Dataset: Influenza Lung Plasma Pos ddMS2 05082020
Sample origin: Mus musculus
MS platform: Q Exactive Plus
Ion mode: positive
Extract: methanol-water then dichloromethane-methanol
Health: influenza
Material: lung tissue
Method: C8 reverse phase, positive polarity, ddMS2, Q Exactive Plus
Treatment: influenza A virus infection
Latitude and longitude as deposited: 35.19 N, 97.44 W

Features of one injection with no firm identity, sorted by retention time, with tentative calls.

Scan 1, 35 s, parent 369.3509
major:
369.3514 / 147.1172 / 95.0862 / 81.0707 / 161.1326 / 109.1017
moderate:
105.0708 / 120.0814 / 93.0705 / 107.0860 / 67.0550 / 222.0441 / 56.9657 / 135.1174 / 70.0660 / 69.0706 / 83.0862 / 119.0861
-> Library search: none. No formula scored well. Fragments with one fitting formula: 161.1326 C12H17+, 147.1172 C11H15+, 135.1174 C10H15+, 120.0814 C8H10N+, 119.0861 C9H11+, 109.1017 C8H13+, 107.0860 C8H11+, 105.0708 C8H9+, 95.0862 C7H11+, 93.0705 C7H9+, 83.0862 C6H11+, 81.0707 C6H9+, 70.0660 C4H8N+, 69.0706 C5H9+, 67.0550 C5H7+.

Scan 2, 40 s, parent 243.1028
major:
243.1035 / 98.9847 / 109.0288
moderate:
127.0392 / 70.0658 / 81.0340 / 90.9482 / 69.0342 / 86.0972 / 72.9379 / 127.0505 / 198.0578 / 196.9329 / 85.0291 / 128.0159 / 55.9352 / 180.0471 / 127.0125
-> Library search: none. No formula scored well. Fragments with one fitting formula: 109.0288 C6H5O2+, 86.0972 C5H12N+, 85.0291 C4H5O2+, 81.0340 C5H5O+, 70.0658 C4H8N+, 69.0342 C4H5O+.

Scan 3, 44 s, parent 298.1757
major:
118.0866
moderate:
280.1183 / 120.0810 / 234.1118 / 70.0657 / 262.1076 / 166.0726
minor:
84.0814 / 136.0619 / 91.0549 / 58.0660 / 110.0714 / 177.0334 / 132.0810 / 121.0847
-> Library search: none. Formula candidates: C14H24N3O4+ (score 0.17, explains 62%). Fragments with one fitting formula: 120.0810 C8H10N+, 118.0866 C5H12NO2+, 70.0657 C4H8N+.

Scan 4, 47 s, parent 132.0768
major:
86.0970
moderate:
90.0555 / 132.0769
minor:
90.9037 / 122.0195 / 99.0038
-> Composition C4H10N3O2+; not identified further. Much of the strong signal is not assigned to this ion.

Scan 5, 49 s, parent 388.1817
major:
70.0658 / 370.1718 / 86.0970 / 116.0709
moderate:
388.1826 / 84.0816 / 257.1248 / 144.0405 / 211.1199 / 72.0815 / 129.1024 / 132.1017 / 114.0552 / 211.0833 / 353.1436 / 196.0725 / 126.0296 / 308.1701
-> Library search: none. No formula scored well. Fragments with one fitting formula: 116.0709 C5H10NO2+, 114.0552 C5H8NO2+, 86.0970 C5H12N+, 84.0816 C5H10N+, 72.0815 C4H10N+, 70.0658 C4H8N+.

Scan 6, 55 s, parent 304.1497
major:
113.0601 [C6H9O2+] / 86.0970 [C5H12N+] / 127.0503 [C5H7N2O2+]
moderate:
226.8936 / 132.1023 [C6H14NO2+] / 208.8831 / 173.0561 [C6H9N2O4+] / 187.1448 [C9H19N2O2+] / 280.8644 / 88.0398 [C3H6NO2+] / 215.1393 [C10H19N2O3+ (loss of C2H3NO3)] / 180.8880 / 101.0717 [C4H9N2O+] / 74.0608 [C3H8NO+] / 145.0615 [C5H9N2O3+] / 69.0343 [C4H5O+] / 224.0587 / 70.0660 [C4H8N+]
-> Best ion formula, uncertain: C12H22N3O6+. (p = 0.68).
Candidates for C12H21N3O6 [M+H]+, with the chance of each: Asp-Gly-Leu, CC(C)CC(NC(=O)CNC(=O)C(N)CC(=O)O)C(=O)O, p=0.11; Gly-Asp-Leu, CC(C)CC(NC(=O)C(CC(=O)O)NC(=O)CN)C(=O)O, p=0.07; Gly-Asp-Ile, CCC(C)C(NC(=O)C(CC(=O)O)NC(=O)CN)C(=O)O, p=0.06; other, p=0.76

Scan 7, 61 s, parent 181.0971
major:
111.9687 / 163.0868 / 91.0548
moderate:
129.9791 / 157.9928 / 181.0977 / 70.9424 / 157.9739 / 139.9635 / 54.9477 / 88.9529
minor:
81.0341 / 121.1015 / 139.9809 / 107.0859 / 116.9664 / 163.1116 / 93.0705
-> Best ion formula, uncertain: C9H13N2O2+. This spectrum alone may not be enough to confirm it. Much of the strong signal is not assigned to this ion.

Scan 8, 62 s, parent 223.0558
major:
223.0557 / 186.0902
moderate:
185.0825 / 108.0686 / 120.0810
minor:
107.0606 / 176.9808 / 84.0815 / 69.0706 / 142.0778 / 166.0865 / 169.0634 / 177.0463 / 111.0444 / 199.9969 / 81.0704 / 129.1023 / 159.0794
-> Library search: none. No formula scored well. Fragments with one fitting formula: 111.0444 C6H7O2+, 69.0706 C5H9+.

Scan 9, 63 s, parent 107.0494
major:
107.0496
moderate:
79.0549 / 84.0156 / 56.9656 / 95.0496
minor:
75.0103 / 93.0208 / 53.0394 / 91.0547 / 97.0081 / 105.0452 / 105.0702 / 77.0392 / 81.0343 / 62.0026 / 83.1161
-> Composition C7H7O+; not identified further.

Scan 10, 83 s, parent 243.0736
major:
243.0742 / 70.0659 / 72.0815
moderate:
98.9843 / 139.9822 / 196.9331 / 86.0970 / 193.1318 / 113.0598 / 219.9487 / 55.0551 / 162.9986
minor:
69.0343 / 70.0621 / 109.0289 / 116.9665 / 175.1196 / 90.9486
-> Best ion formula, uncertain: C11H12N2NaO3+. This ion alone may not settle the call.

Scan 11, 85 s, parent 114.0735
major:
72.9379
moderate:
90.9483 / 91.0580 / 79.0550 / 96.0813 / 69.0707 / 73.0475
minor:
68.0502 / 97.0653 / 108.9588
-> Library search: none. No formula scored well.

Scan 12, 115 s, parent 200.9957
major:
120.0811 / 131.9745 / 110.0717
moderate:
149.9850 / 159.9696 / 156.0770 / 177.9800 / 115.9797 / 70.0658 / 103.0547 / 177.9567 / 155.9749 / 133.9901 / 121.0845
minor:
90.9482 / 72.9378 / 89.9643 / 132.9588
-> Likely inorganic or metal-containing ion. (p = 0.80)

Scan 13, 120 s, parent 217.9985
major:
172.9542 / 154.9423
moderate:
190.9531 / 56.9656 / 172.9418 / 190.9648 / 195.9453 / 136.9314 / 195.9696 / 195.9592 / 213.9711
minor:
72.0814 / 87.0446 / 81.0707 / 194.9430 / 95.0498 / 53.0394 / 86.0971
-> Likely inorganic or metal-containing ion. (p = 0.80)

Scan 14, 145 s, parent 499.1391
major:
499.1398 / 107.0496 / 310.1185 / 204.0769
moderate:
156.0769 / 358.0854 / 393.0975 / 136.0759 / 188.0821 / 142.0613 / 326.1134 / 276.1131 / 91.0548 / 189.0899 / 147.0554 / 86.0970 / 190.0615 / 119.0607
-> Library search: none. No formula scored well. Fragments with one fitting formula: 156.0769 C6H10N3O2+, 142.0613 C5H8N3O2+, 119.0607 C7H7N2+, 107.0496 C7H7O+, 91.0548 C7H7+, 86.0970 C5H12N+.

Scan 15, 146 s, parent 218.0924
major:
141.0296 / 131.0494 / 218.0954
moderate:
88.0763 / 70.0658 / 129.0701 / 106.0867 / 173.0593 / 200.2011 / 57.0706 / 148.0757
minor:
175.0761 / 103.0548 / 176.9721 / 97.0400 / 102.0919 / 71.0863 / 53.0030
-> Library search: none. No formula scored well. Fragments with one fitting formula: 129.0701 C10H9+, 106.0867 C4H12NO2+, 103.0548 C8H7+, 102.0919 C5H12NO+, 97.0400 C4H5N2O+, 88.0763 C4H10NO+, 71.0863 C5H11+, 70.0658 C4H8N+, 57.0706 C4H9+.

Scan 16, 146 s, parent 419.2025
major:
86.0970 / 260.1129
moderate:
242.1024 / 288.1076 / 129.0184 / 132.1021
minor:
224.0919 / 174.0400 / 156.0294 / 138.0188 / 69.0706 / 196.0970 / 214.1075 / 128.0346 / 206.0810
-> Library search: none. Formula candidates: C18H31N2O9+ (score 0.17, explains 97%). Fragments with one fitting formula: 86.0970 C5H12N+, 69.0706 C5H9+.

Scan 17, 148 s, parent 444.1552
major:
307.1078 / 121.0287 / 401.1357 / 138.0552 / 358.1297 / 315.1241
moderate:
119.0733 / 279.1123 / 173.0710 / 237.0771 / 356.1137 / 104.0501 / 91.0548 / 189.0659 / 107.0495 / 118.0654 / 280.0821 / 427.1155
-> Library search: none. No formula scored well. Fragments with one fitting formula: 118.0654 C8H8N+, 107.0495 C7H7O+, 104.0501 C7H6N+, 91.0548 C7H7+.

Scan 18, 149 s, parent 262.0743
major:
170.0814 [C8H12NO3+ (loss of C2H4O2S)] / 216.0692 [C9H14NO3S+ (loss of CH2O2)]
moderate:
262.0749 [precursor] / 202.0537 [C8H12NO3S+ (loss of C2H4O2)] / 84.0451 [C4H6NO+] / 174.0587 [C7H12NO2S+ (loss of C3H4O3)] / 92.0582
minor:
91.0547 [C7H7+] / 58.9959 [C2H3S+] / 112.0219 [C5H6NS+] / 98.0604 [C5H8NO+] / 130.0322 [C5H8NOS+] / 128.0532 [C6H10NS+] / 86.0066 [C3H4NS+] / 175.0300 / 55.0550 / 218.0479 / 127.0326
-> Best ion formula, uncertain: C10H16NO5S+. (p = 0.75)

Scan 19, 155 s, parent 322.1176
major:
276.1133 [C17H14N3O+ (loss of CH2O2)] / 277.1212 [C17H15N3O+•] / 294.1237 [C17H16N3O2+ (loss of CO)] / 188.0822 [C10H10N3O+] / 322.1187 [precursor] / 107.0495 [C7H7O+]
moderate:
91.0551 [C7H7+] / 261.1027 [C17H13N2O+ (loss of CH3NO2)] / 249.1034 [C16H13N2O+ (loss of C2H3NO2)] / 171.0558 [C10H7N2O+]
minor:
130.0657 [C9H8N+] / 101.0602 [C5H9O2+] / 216.0761 / 121.0290 [C7H5O2+] / 55.0550 [C4H7+] / 79.0550 [C6H7+] / 200.0824 [C11H10N3O+] / 276.0833
-> Best ion formula, uncertain: C18H16N3O3+. (p = 0.68)

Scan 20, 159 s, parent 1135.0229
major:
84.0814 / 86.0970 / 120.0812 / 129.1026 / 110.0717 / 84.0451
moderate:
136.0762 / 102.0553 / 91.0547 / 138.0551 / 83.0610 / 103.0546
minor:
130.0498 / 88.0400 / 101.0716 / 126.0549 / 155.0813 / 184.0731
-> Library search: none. No formula scored well. Fragments with one fitting formula: 136.0762 C8H10NO+, 130.0498 C5H8NO3+, 120.0812 C8H10N+, 110.0717 C5H8N3+, 103.0546 C8H7+, 102.0553 C4H8NO2+, 101.0716 C4H9N2O+, 91.0547 C7H7+, 88.0400 C3H6NO2+, 86.0970 C5H12N+, 84.0814 C5H10N+, 84.0451 C4H6NO+, 83.0610 C4H7N2+.

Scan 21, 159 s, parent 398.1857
major:
398.1888 [precursor] / 290.1288 [C18H16N3O+]
moderate:
212.0821 [C12H10N3O+] / 105.0340 [C7H5O+] / 291.1365 [C18H17N3O+•]
minor:
107.0496 [C7H7O+] / 214.0978 [C12H12N3O+] / 276.1133 [C17H14N3O+] / 91.0548 [C7H7+] / 121.0288 [C7H5O2+] / 278.1292 [C17H16N3O+] / 226.0977 [C13H12N3O+] / 130.0653 [C9H8N+] / 304.1443 [C19H18N3O+ (loss of C6H6O)] / 249.1030 [C16H13N2O+] / 121.0651 [C8H9O+] / 273.1013 / 69.9022
-> Ion C25H24N3O2+, likely [M+H]+ of C25H23N3O2; structure open. (p = 0.87)

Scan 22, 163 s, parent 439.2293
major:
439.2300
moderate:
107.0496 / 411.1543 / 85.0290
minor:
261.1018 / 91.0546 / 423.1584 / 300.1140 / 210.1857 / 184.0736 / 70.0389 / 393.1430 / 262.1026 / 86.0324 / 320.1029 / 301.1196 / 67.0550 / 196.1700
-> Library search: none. No formula scored well. Fragments with one fitting formula: 107.0496 C7H7O+, 91.0546 C7H7+, 85.0290 C4H5O2+, 67.0550 C5H7+.

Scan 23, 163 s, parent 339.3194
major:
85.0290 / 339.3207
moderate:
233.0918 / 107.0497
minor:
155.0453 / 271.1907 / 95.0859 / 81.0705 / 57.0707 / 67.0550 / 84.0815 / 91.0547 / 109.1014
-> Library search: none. No formula scored well. Fragments with one fitting formula: 107.0497 C7H7O+, 85.0290 C4H5O2+.

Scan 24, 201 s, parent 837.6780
major:
86.0970 [C5H12N+] / 778.6080 [C44H86NNaO6P+ (loss of C3H9N)] / 184.0736 / 652.5385 / 146.9819 [C2H5NaO4P+] / 837.6840 [precursor]
moderate:
654.6193 / 71.0737 / 67.0550 [C5H7+] / 125.0001 / 91.0547 [C7H7+] / 95.0861 [C7H11+] / 79.0549 [C6H7+] / 81.0705 [C6H9+] / 93.0711 [C7H9+] / 71.0862 [C5H11+]
minor:
69.0706 [C5H9+] / 185.0768
-> Tentatively the lipid SM 42:1;O2 (C47H95N2O6P, [M+Na]+). This ion alone may not settle the call. (p = 0.65)

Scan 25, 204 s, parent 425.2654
major:
169.0263 [C4H10O5P+] / 113.0003 [CH6O4P+] / 313.2738 [C19H37O3+]
moderate:
57.0707 [C4H9+] / 71.0862 [C5H11+] / 95.0861 [C7H11+] / 57.0343 [C3H5O+]
minor:
81.0705 [C6H9+] / 85.1017 [C6H13+] / 85.0289 [C4H5O2+] / 67.0549 [C5H7+] / 121.0286 [C7H5O2+] / 55.0550 [C4H7+] / 83.0863 [C6H11+] / 69.0706 / 187.0368 / 97.1017 / 109.1015
-> Tentatively CCCCCCCCCCCCCCCC(=O)OCC(O)COP(=O)(O)OC or a related isomer (C20H41O7P, [M+H]+). (p = 0.68).
Candidates for C20H41O7P [M+H]+, with the chance of each: CCCCCCCCCCCCCCCC(=O)OCC(O)COP(=O)(O)OC, p=0.68; CCCCCCCCCCCCCCCC(=O)OC(CO)COP(=O)(O)OC (in silico), p=0.03; other, p=0.29
